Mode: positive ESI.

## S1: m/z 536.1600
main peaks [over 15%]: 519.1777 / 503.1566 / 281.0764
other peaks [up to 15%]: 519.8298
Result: Reads as siloxane background ion. A better scan would help confirm this. Elutes at 338 s.

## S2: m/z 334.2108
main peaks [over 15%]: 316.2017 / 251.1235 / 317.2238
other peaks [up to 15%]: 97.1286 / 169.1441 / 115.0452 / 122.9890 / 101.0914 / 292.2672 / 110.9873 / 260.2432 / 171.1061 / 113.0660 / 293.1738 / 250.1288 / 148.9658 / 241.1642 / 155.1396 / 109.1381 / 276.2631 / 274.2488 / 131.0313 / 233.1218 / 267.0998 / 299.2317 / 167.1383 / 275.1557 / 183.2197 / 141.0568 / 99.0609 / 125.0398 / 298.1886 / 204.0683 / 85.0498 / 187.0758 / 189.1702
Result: Likely formula C18H27N3O3 ([M+H]+, ion C18H28N3O3+). Elutes at 354 s.
Peak assignments: m/z 316.2017 C18H26N3O2+ (loss of H2O)

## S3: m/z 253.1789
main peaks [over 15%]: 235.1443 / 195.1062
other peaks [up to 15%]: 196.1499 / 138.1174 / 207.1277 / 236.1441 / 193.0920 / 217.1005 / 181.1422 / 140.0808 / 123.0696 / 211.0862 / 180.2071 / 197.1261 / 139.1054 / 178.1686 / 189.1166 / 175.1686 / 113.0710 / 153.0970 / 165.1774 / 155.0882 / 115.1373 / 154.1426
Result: Composition C15H25O3+; not identified further. A better scan would help confirm this. Much of the strong signal is not assigned to this ion. Elutes at 359 s.

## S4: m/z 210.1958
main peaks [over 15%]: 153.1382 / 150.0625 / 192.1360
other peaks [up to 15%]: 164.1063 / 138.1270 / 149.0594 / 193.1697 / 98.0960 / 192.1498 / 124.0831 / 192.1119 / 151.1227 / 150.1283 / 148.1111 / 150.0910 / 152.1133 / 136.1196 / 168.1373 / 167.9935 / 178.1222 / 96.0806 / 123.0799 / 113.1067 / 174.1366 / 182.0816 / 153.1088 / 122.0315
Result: Ion formula probably C12H24N3+. Elutes at 361 s.
Peak assignments: m/z 98.0960 C6H12N+; m/z 138.1270 C9H16N+ (loss of C3H8N2); m/z 150.1283 C10H16N+ (loss of C2H8N2); m/z 151.1227 C9H15N2+ (loss of C3H9N); m/z 153.1382 C9H17N2+ (loss of C3H7N); m/z 193.1697 C12H21N2+ (loss of NH3)

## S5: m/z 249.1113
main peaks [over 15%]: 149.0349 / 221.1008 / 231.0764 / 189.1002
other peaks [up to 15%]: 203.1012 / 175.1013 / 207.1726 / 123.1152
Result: Composition C14H17O4+; not identified further. A better scan would help confirm this. Much of the strong signal is not assigned to this ion. Elutes at 364 s.

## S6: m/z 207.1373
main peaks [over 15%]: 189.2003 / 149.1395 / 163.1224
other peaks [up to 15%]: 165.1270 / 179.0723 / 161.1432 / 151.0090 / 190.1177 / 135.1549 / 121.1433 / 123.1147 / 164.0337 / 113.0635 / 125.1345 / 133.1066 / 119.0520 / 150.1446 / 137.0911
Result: Ion formula probably C13H19O2+. A better scan would help confirm this. Much of the strong signal is not assigned to this ion. Elutes at 369 s.

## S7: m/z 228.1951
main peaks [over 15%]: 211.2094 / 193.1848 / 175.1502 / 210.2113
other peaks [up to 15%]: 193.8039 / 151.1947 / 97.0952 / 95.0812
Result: Ion formula probably C13H26NO2+. Much of the strong signal is not assigned to this ion. Elutes at 386 s.

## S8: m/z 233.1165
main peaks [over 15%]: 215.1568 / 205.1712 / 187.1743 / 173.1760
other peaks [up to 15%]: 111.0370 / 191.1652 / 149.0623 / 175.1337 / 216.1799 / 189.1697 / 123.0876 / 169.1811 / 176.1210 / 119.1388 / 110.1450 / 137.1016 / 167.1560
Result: Ion formula probably C14H17O3+. A better scan would help confirm this. Much of the strong signal is not assigned to this ion. Elutes at 428 s.

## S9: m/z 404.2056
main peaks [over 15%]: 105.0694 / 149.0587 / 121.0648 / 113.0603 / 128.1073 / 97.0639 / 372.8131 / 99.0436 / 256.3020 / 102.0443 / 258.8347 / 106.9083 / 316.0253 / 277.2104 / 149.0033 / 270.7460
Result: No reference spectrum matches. No confident formula. By mass alone: 128.1073 C7H14NO+, 121.0648 C8H9O+, 113.0603 C6H9O2+, 105.0694 C8H9+. Elutes at 429 s.

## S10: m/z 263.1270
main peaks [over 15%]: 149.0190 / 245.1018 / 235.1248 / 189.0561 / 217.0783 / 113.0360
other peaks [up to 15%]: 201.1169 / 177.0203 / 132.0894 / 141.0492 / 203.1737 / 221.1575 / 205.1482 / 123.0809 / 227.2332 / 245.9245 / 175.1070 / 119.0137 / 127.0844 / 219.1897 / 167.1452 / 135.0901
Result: Composition C15H19O4+; not identified further. A better scan would help confirm this. Much of the strong signal is not assigned to this ion. Elutes at 437 s.

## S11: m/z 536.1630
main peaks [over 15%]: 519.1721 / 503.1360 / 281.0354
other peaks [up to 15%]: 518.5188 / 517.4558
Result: Reads as siloxane background ion. A better scan would help confirm this. Elutes at 459 s.

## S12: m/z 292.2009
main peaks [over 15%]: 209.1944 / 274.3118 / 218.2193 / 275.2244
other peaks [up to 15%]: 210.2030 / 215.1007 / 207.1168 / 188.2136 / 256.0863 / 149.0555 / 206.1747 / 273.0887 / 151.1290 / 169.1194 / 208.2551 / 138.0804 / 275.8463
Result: Composition C16H26N3O2+; not identified further. A better scan would help confirm this. Much of the strong signal is not assigned to this ion. Elutes at 489 s.

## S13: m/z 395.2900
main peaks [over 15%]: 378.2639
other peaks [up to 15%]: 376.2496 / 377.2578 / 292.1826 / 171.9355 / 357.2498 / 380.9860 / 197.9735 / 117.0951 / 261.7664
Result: Ion formula probably C22H39N2O4+. A better scan would help confirm this. Elutes at 493 s.
Peak assignments: m/z 378.2639 C22H36NO4+ (loss of NH3)

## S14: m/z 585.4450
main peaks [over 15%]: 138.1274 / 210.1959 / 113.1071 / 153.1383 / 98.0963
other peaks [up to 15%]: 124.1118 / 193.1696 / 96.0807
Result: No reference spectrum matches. No confident formula. By mass alone: 153.1383 C9H17N2+, 138.1274 C9H16N+, 113.1071 C6H13N2+, 98.0963 C6H12N+. Elutes at 497 s.

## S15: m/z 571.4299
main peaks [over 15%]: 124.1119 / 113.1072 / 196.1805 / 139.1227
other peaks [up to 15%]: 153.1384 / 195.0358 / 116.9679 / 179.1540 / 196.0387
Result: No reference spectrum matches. No confident formula. By mass alone: 153.1384 C9H17N2+, 139.1227 C8H15N2+, 124.1119 C8H14N+, 113.1072 C6H13N2+. Elutes at 503 s.

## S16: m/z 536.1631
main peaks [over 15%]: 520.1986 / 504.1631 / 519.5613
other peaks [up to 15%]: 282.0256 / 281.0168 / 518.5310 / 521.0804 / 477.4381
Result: Reads as siloxane background ion. A better scan would help confirm this. Elutes at 562 s.

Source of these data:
Organism or sample type: Homo sapiens
Instrument: LTQ Orbitrap Velos
Treatment: mock infection
Time: 12 h
Extract: MPLEx chloroform/methanol, organic phase
Material: primary human airway epithelial cells
Method: lipidomics, positive mode, LTQ Orbitrap Velos, HSS T3 column
Project: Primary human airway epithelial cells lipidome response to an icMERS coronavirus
